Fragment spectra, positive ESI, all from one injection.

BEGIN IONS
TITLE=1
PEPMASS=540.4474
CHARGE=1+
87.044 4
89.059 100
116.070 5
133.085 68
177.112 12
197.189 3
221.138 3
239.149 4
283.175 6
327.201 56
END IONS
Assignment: Fragment formulas: 327.201 C14H31O8+, 283.175 C12H27O7+, 239.149 C10H23O6+. Tentatively CCCCCCCCCCCCCCOCCOCCOCCOCCOCCOCCOCCO or a related isomer (C28H58O8, [M+NH4]+). Likely class: Organooxygen compounds. (p = 0.61). Observed at 639 s.
Candidates for C28H58O8 [M+NH4]+, with the chance of each: 0.61 CCCCCCCCCCCCCCOCCOCCOCCOCCOCCOCCOCCO | 0.39 other

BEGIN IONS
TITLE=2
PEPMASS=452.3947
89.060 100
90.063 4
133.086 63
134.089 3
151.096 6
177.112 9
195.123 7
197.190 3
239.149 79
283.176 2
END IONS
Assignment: Fragment formulas: 239.149 C10H23O6+, 195.123 C8H19O5+. [M+NH4]+ of C24H50O6; probably CCCCCCCCCCCCCCOCCOCCOCCOCCOCCO or a near isomer. Likely class: Organooxygen compounds. (p = 0.75). Observed at 651 s.
Candidates for C24H50O6 [M+NH4]+, with the chance of each: 0.75 CCCCCCCCCCCCCCOCCOCCOCCOCCOCCO | 0.25 other

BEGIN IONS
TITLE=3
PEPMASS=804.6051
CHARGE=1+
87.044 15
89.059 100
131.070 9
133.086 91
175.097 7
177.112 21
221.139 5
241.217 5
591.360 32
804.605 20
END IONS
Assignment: Fragments: 591.360 C26H55O14+, 133.086 C6H13O3+, 89.059 C4H9O2+. Ion formula probably C40H86NO14+. Likely class: Organooxygen compounds. (p = 0.50). Observed at 652 s.
Candidates for C40H82O14 [M+NH4]+, with the chance of each: 0.42 CCCCCCCCCCCCCCOCCOCCOCCOCCOCCOCCOCCOCCOCCOCCOCCOCCOCCO | 0.58 other

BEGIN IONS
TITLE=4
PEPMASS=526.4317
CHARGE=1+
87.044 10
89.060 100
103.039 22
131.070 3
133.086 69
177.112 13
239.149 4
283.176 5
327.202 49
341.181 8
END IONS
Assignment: Peaks explained: 327.202 C14H31O8+, 283.176 C12H27O7+, 239.149 C10H23O6+, 103.039 C4H7O3+, 87.044 C4H7O2+. Likely formula C27H56O8 ([M+NH4]+, ion C27H60NO8+). (p = 0.88). Observed at 645 s.
Candidates for C27H56O8 [M+NH4]+, with the chance of each: 0.18 CCCCCCCCCCCCCOCCOCCOCCOCCOCCOCCOCCO | 0.06 CCCCCCCCCCCC(C)OCCOCCOCCOCCOCCOCCOCCO (in silico) | 0.76 other

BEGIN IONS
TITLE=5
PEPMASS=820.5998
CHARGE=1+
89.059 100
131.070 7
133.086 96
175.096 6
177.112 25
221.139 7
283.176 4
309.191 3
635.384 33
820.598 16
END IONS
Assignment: Likely formula C40H82O15 ([M+NH4]+, ion C40H86NO15+). A better scan would help confirm this. (p = 0.71). Observed at 642 s.
Candidates for C40H82O15 [M+NH4]+, with the chance of each: 0.29 CCCCCCCCCCCCOCCOCCOCCOCCOCCOCCOCCOCCOCCOCCOCCOCCOCCOCCO | 0.71 other

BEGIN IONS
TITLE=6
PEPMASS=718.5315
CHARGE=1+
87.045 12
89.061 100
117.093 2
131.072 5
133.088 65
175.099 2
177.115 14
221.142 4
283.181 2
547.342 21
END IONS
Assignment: Ion formula probably C35H76NO13+. Observed at 625 s.

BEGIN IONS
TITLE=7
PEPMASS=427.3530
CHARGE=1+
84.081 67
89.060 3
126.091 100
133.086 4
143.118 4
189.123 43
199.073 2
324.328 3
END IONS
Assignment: Peaks explained: 126.091 C7H12NO+, 84.081 C5H10N+. Tentatively 2-acetamido-6-(hexadecanoylamino)hexanoic acid, CCCCCCCCCCCCCCCC(=O)NCCCCC(NC(C)=O)C(=O)O or a related isomer (C24H46N2O4, [M+H]+). (p = 0.52). Observed at 639 s.
Candidates for C24H46N2O4 [M+H]+, with the chance of each: 0.28 6-acetamido-2-(hexadecanoylamino)hexanoic acid, CCCCCCCCCCCCCCCC(=O)NC(CCCCNC(C)=O)C(=O)O | 0.25 2-acetamido-6-(hexadecanoylamino)hexanoic acid, CCCCCCCCCCCCCCCC(=O)NCCCCC(NC(C)=O)C(=O)O | 0.47 other

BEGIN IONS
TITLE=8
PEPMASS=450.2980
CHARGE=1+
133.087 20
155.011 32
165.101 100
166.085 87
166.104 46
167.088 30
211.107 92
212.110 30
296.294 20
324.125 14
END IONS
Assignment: Ion formula probably C22H45NO6P+. Another ion of the same compound would help confirm this. Observed at 637 s.

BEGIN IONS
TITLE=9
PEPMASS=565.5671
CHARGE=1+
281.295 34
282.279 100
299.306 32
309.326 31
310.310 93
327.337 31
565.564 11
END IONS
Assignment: Peaks explained: 310.310 C20H40NO+, 299.306 C18H39N2O+, 282.279 C18H36NO+, 281.295 C18H37N2+. Tentatively N-[2-(hexadecanoylamino)ethyl]octadecanamide, CCCCCCCCCCCCCCCCCC(=O)NCCNC(=O)CCCCCCCCCCCCCCC or a related isomer (C36H72N2O2, [M+H]+). (p = 0.52). Observed at 652 s.
Candidates for C36H72N2O2 [M+H]+, with the chance of each: 0.43 N-[2-(hexadecanoylamino)ethyl]octadecanamide, CCCCCCCCCCCCCCCCCC(=O)NCCNC(=O)CCCCCCCCCCCCCCC | 0.57 other

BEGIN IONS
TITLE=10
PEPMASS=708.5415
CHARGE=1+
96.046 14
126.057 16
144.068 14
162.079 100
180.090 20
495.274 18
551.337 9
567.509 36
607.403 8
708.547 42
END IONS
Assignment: Ion formula probably C41H74NO8+. The call may need more than this one scan. Much of the strong signal is not assigned to this ion. Observed at 632 s.

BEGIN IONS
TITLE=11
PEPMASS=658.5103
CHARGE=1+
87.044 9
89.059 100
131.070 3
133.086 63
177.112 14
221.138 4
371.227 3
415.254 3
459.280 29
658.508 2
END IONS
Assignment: Assigned ions: 459.280 C20H43O11+, 177.112 C8H17O4+, 133.086 C6H13O3+, 89.059 C4H9O2+. Likely formula C33H68O11 ([M+NH4]+, ion C33H72NO11+). (p = 0.78). Observed at 651 s.
Candidates for C33H68O11 [M+NH4]+, with the chance of each: 0.23 C13-Alcohol-10-ethoxylate, CCCCCCCCCCCCCOCCOCCOCCOCCOCCOCCOCCOCCOCCOCCO | 0.20 CCCCCCCCCCCC(C)OCCOCCOCCOCCOCCOCCOCCOCCOCCOCCO | 0.05 CC(C)CCCCCCCCCCOCCOCCOCCOCCOCCOCCOCCOCCOCCOCCO | 0.52 other

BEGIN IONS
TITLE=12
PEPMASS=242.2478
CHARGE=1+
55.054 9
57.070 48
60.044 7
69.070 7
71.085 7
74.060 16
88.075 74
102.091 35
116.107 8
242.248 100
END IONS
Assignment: Assigned ions: 88.075 C4H10NO+, 57.070 C4H9+. Tentatively Pentadecanamide, CCCCCCCCCCCCCCC(N)=O or a related isomer (C15H31NO, [M+H]+). (p = 0.53). Observed at 650 s.
Candidates for C15H31NO [M+H]+, with the chance of each: 0.29 Pentadecanamide, CCCCCCCCCCCCCCC(N)=O | 0.71 other

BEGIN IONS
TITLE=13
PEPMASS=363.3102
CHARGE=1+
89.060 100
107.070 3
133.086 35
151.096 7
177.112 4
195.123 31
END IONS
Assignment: Peaks explained: 195.123 C8H19O5+, 151.096 C6H15O4+. Tentatively 3,6,9,12-Tetraoxatetracosan-1-ol, CCCCCCCCCCCCOCCOCCOCCOCCO or a related isomer (C20H42O5, [M+H]+). (p = 0.50). Observed at 650 s.
Candidates for C20H42O5 [M+H]+, with the chance of each: 0.50 3,6,9,12-Tetraoxatetracosan-1-ol, CCCCCCCCCCCCOCCOCCOCCOCCO | 0.08 2-[2-[2-(2-dodecan-2-yloxyethoxy)ethoxy]ethoxy]ethanol, CCCCCCCCCCC(C)OCCOCCOCCOCCO | 0.42 other

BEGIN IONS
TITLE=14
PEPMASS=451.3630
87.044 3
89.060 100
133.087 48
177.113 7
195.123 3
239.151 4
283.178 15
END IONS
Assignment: Ion formula probably C24H51O7+. Another ion of the same compound would help confirm this. (p = 0.75). Observed at 653 s.

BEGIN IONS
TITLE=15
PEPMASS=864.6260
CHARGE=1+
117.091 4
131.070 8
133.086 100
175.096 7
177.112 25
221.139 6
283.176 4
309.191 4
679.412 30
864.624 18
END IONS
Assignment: Fragment formulas: 679.412 C30H63O16+, 177.112 C8H17O4+, 133.086 C6H13O3+. Likely formula C42H86O16 ([M+NH4]+, ion C42H90NO16+). (p = 0.80). Observed at 641 s.
Candidates for C42H86O16 [M+NH4]+, with the chance of each: 0.50 CCCCCCCCCCCCOCCOCCOCCOCCOCCOCCOCCOCCOCCOCCOCCOCCOCCOCCOCCO | 0.50 other

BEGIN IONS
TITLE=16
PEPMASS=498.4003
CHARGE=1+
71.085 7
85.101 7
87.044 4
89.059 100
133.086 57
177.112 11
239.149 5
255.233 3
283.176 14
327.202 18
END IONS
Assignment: Main product ions: 177.112 C8H17O4+, 133.086 C6H13O3+, 89.059 C4H9O2+. Tentatively CCCCCCCCCCCOCCOCCOCCOCCOCCOCCOCCO or a related isomer (C25H52O8, [M+NH4]+). (p = 0.54). Observed at 638 s.
Candidates for C25H52O8 [M+NH4]+, with the chance of each: 0.54 CCCCCCCCCCCOCCOCCOCCOCCOCCOCCOCCO | 0.46 other

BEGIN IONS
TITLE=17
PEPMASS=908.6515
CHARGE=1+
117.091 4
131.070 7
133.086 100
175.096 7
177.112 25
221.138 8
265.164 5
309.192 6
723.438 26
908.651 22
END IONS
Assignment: Peaks explained: 723.438 C32H67O17+, 221.138 C10H21O5+, 177.112 C8H17O4+, 133.086 C6H13O3+. Ion formula probably C44H94NO17+. (p = 0.69). Observed at 640 s.
Candidates for C44H90O17 [M+NH4]+, with the chance of each: 0.49 CCCCCCCCCCCCOCCOCCOCCOCCOCCOCCOCCOCCOCCOCCOCCOCCOCCOCCOCCOCCO | 0.51 other

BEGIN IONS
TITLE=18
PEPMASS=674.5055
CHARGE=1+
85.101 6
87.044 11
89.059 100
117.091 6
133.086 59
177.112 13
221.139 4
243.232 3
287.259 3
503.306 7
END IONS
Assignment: Fragments: 503.306 C22H47O12+, 177.112 C8H17O4+, 133.086 C6H13O3+, 117.091 C6H13O2+, 89.059 C4H9O2+, 87.044 C4H7O2+. Tentatively CCCCCCCCCCCOCCOCCOCCOCCOCCOCCOCCOCCOCCOCCOCCO or a related isomer (C33H68O12, [M+NH4]+). Likely class: Organooxygen compounds. (p = 0.61). Observed at 633 s.
Candidates for C33H68O12 [M+NH4]+, with the chance of each: 0.61 CCCCCCCCCCCOCCOCCOCCOCCOCCOCCOCCOCCOCCOCCOCCO | 0.39 other

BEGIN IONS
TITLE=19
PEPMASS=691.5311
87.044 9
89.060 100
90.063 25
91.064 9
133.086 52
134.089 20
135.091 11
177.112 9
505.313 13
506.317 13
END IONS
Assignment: Ion formula probably C33H75N2O12+. Another ion of the same compound would help confirm this. (p = 0.60). Observed at 645 s.

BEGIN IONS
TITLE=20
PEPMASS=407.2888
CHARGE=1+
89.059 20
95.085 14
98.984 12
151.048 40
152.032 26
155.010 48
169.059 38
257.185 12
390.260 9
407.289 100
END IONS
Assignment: Losses from the precursor: NH3 to 390.260. Fragment formulas: 169.059 C5H10N2NaO3+, 152.032 C5H7NNaO3+, 151.048 C5H8N2NaO2+, 95.085 C7H11+. [M+Na]+ of C21H40N2O4; probably Gln-C16:0, CCCCCCCCCCCCCCCC(=O)NC(CCC(N)=O)C(=O)O or a near isomer. (p = 0.71). Observed at 630 s.
Candidates for C21H40N2O4 [M+Na]+, with the chance of each: 0.31 Gln-C16:0, CCCCCCCCCCCCCCCC(=O)NC(CCC(N)=O)C(=O)O | 0.03 5-amino-4-(hexadecanoylamino)-5-oxopentanoic acid, CCCCCCCCCCCCCCCC(=O)NC(CCC(=O)O)C(N)=O | 0.66 other

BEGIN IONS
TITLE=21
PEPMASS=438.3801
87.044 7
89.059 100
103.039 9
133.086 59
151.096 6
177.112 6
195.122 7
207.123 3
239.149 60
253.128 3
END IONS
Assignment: Main product ions: 239.149 C10H23O6+, 195.122 C8H19O5+, 151.096 C6H15O4+, 103.039 C4H7O3+, 87.044 C4H7O2+. Likely formula C23H48O6 ([M+NH4]+, ion C23H52NO6+). (p = 0.89). Observed at 654 s.
Candidates for C23H48O6 [M+NH4]+, with the chance of each: 0.13 2-[2-[2-[2-(2-tridecoxyethoxy)ethoxy]ethoxy]ethoxy]ethanol, CCCCCCCCCCCCCOCCOCCOCCOCCOCCO | 0.08 CCCCCCCCCCCC(C)OCCOCCOCCOCCOCCO (in silico) | 0.03 CCCCCCCC(CCCCC)OCCOCCOCCOCCOCCO | 0.76 other

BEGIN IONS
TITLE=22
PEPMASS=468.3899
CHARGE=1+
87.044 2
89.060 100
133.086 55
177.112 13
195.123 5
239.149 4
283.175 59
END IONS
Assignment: Likely formula C24H50O7 ([M+NH4]+, ion C24H54NO7+). (p = 0.84). Observed at 647 s.
Candidates for C24H50O7 [M+NH4]+, with the chance of each: 0.38 Hexaethylene glycol monododecyl ether, CCCCCCCCCCCCOCCOCCOCCOCCOCCOCCO | 0.05 CCCCCCCCCCC(C)OCCOCCOCCOCCOCCOCCO (in silico) | 0.57 other

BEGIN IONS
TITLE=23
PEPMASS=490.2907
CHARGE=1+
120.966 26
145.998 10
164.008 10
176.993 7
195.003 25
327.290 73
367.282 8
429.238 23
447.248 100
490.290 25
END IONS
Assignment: Assigned ions: 447.248 C20H41NaO7P+, 429.238 C20H39NaO6P+, 327.290 C20H39O3+, 195.003 C3H9NaO6P+. Tentatively the lipid LPE 17:0 (C22H46NO7P, [M+Na]+). (p = 0.97). Observed at 629 s.

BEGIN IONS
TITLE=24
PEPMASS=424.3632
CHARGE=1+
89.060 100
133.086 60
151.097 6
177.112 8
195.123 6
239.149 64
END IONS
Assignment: [M+NH4]+ of C22H46O6; probably Laureth-5, CCCCCCCCCCCCOCCOCCOCCOCCOCCO or a near isomer. (p = 0.78). Observed at 649 s.
Candidates for C22H46O6 [M+NH4]+, with the chance of each: 0.49 Laureth-5, CCCCCCCCCCCCOCCOCCOCCOCCOCCO | 0.17 CCCCCCCCCCC(C)OCCOCCOCCOCCOCCO | 0.09 CCCCCCCCCC(CC)OCCOCCOCCOCCOCCO | 0.04 CCCCCCCC(CCCC)OCCOCCOCCOCCOCCO | 0.21 other

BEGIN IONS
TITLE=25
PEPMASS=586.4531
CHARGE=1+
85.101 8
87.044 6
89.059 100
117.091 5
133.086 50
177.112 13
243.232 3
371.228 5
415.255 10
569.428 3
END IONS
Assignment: Fragments: 133.086 C6H13O3+, 89.059 C4H9O2+. [M+NH4]+ of C29H60O10; probably CCCCCCCCCCCOCCOCCOCCOCCOCCOCCOCCOCCOCCO or a near isomer. Likely class: Organooxygen compounds. (p = 0.70). Observed at 635 s.
Candidates for C29H60O10 [M+NH4]+, with the chance of each: 0.70 CCCCCCCCCCCOCCOCCOCCOCCOCCOCCOCCOCCOCCO | 0.30 other

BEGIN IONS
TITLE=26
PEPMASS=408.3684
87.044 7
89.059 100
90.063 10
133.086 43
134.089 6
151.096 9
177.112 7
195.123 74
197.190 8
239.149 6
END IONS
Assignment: Main product ions: 195.123 C8H19O5+, 151.096 C6H15O4+. Tentatively 2-[2-[2-(2-tetradecoxyethoxy)ethoxy]ethoxy]ethanol, CCCCCCCCCCCCCCOCCOCCOCCOCCO or a related isomer (C22H46O5, [M+NH4]+). Likely class: Organooxygen compounds. (p = 0.63). Observed at 653 s.
Candidates for C22H46O5 [M+NH4]+, with the chance of each: 0.63 2-[2-[2-(2-tetradecoxyethoxy)ethoxy]ethoxy]ethanol, CCCCCCCCCCCCCCOCCOCCOCCOCCO | 0.37 other

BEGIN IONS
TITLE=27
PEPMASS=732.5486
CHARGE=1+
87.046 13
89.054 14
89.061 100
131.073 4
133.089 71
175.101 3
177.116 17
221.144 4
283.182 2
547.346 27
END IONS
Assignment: Ion formula probably C36H78NO13+. A better scan would help confirm this. Much of the strong signal is not assigned to this ion. Observed at 644 s.

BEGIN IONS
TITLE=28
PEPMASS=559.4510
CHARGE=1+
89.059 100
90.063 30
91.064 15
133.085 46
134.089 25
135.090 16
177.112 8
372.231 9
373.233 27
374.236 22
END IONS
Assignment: By mass alone: 133.085 C6H13O3+, 89.059 C4H9O2+. Possible markers: 133.085 (polyethylene glycol unit), 89.059 (polyethylene glycol unit). No confident formula. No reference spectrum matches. Observed at 648 s.

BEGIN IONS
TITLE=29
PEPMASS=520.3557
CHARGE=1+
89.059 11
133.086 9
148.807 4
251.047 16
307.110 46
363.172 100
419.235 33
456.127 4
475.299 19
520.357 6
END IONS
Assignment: Peaks explained: 419.235 C24H36O4P+, 363.172 C20H28O4P+. Tentatively bis(2,4-ditert-butylphenyl) ethyl phosphate, CCOP(=O)(Oc1ccc(C(C)(C)C)cc1C(C)(C)C)Oc1ccc(C(C)(C)C)cc1C(C)(C)C (C30H47O4P, [M+NH4]+). (p = 0.63). Observed at 632 s.
Candidates for C30H47O4P [M+NH4]+, with the chance of each: 0.63 bis(2,4-ditert-butylphenyl) ethyl phosphate, CCOP(=O)(Oc1ccc(C(C)(C)C)cc1C(C)(C)C)Oc1ccc(C(C)(C)C)cc1C(C)(C)C | 0.37 other

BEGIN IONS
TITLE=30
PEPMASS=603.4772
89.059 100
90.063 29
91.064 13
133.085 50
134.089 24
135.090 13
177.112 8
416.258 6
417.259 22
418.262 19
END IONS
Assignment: By mass alone: 133.085 C6H13O3+, 89.059 C4H9O2+. Possible markers: 133.085 (polyethylene glycol unit), 89.059 (polyethylene glycol unit). No confident formula. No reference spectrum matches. Observed at 648 s.

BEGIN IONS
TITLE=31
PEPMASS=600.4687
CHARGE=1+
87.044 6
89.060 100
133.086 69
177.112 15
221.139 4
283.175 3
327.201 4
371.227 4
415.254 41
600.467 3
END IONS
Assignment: Fragment formulas: 415.254 C18H39O10+, 177.112 C8H17O4+, 133.086 C6H13O3+, 89.060 C4H9O2+. [M+NH4]+ of C30H62O10; probably Polidocanol, CCCCCCCCCCCCOCCOCCOCCOCCOCCOCCOCCOCCOCCO or a near isomer. (p = 0.86). Observed at 647 s.
Candidates for C30H62O10 [M+NH4]+, with the chance of each: 0.86 Polidocanol, CCCCCCCCCCCCOCCOCCOCCOCCOCCOCCOCCOCCOCCO | 0.14 other

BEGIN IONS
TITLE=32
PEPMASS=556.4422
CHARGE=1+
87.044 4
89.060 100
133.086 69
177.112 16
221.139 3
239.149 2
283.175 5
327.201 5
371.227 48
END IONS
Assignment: Fragment formulas: 133.086 C6H13O3+, 89.060 C4H9O2+. [M+NH4]+ of C28H58O9; probably Octaethylene glycol monododecyl ether, CCCCCCCCCCCCOCCOCCOCCOCCOCCOCCOCCOCCO or a near isomer. (p = 0.75). Observed at 647 s.
Candidates for C28H58O9 [M+NH4]+, with the chance of each: 0.75 Octaethylene glycol monododecyl ether, CCCCCCCCCCCCOCCOCCOCCOCCOCCOCCOCCOCCO | 0.25 other

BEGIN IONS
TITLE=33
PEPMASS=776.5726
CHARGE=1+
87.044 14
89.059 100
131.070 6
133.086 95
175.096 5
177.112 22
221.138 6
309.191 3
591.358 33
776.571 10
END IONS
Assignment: Assigned ions: 591.358 C26H55O14+, 133.086 C6H13O3+, 89.059 C4H9O2+. Ion formula probably C38H82NO14+. (p = 0.50). Observed at 643 s.
Candidates for C38H78O14 [M+NH4]+, with the chance of each: 0.42 CCCCCCCCCCCCOCCOCCOCCOCCOCCOCCOCCOCCOCCOCCOCCOCCOCCO | 0.58 other

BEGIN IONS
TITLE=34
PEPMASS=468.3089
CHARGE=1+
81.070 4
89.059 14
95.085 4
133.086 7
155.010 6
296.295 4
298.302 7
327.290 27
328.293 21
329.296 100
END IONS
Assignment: Losses from the precursor: C2H8NO4P to 327.290. Main product ions: 327.290 C20H39O3+, 89.059 C4H9O2+. Ion formula probably C22H47NO7P+. (p = 0.88). Observed at 628 s.

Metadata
Organism: Amycolatopsis japonicum
Instrument: Orbitrap ID-X
Preparation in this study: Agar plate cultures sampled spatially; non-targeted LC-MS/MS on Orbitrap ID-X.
Setting: agar plate
Project: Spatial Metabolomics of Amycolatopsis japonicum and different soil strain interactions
